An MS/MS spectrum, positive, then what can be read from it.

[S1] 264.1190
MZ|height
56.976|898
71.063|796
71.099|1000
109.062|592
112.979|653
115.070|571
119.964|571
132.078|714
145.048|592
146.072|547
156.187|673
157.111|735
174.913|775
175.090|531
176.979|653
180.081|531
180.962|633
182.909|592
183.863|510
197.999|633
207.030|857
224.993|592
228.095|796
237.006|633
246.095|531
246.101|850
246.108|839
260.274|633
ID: Tentative composition C14H18NO4+. This spectrum alone may not be enough to confirm it. Much of the strong signal is not assigned to this ion. Elutes at 10.7 min. Collision energy 15.

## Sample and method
Acquired on: Waters SYNAPT G2-S
